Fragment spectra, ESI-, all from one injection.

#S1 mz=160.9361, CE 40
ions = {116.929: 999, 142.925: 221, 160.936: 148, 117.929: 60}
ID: Reads as inorganic or metal-containing ion. RT = 5.7 min

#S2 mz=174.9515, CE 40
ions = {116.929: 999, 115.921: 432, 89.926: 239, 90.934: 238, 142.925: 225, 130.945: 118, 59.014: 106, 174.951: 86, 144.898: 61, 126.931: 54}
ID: Reads as inorganic or metal-containing ion. The spectrum may be mixed. RT = 6.1 min

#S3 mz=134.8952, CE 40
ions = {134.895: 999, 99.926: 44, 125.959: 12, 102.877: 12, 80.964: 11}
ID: Reads as inorganic or metal-containing ion. RT = 6.2 min

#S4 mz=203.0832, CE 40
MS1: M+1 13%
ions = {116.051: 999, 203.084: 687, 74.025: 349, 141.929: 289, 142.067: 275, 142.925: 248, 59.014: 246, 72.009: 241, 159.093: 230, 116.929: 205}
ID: Likely Tryptophan, NC(Cc1c[nH]c2ccccc12)C(=O)O (C11H12N2O2, [M-H]-). RT = 6.3 min.
Chance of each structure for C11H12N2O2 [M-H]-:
  Tryptophan, NC(Cc1c[nH]c2ccccc12)C(=O)O (83%)
  3-amino-3-(1H-indol-3-yl)propanoic acid, NC(CC(=O)O)c1c[nH]c2ccccc12 (3%)
  something else (14%)
Peak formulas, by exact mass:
  59.014 C2H3O2- acetate or sugar cross-ring ion
  72.009 C2H2NO2-
  74.025 C2H4NO2- glycinate
  116.051 C8H6N- loss of C3H5NO2
  142.067 C10H8N- loss of CH3NO2
  159.093 C10H11N2- loss of CO2
  203.084 precursor

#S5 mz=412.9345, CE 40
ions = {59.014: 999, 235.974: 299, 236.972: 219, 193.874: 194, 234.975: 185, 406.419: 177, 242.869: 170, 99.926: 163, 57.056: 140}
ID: Reads as inorganic or metal-containing ion. RT = 6.4 min

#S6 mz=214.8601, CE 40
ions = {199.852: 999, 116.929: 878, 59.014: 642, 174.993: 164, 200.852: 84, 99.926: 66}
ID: Reads as inorganic or metal-containing ion. The spectrum may be mixed. RT = 6.7 min

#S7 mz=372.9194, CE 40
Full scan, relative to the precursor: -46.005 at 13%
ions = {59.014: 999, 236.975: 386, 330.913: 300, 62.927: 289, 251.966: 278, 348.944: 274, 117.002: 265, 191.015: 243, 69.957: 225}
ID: Reads as inorganic or metal-containing ion. RT = 6.7 min

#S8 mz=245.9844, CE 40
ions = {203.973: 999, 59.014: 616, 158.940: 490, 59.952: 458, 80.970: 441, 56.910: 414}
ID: Reads as inorganic or metal-containing ion. RT = 6.8 min

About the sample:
Sample origin: Mus musculus
Acquired on: Thermo Q Exactive HF hybrid Orbitrap
Genotype: Shank3b knockout
Material: anterior cingulate cortex
Run details: sample source: Anterior Cingulate Cortex; chromatography: Reversed phase; Thermo Hypersil GOLD aQ (100 x 2.1mm,1.9um); treatment: KO
Project: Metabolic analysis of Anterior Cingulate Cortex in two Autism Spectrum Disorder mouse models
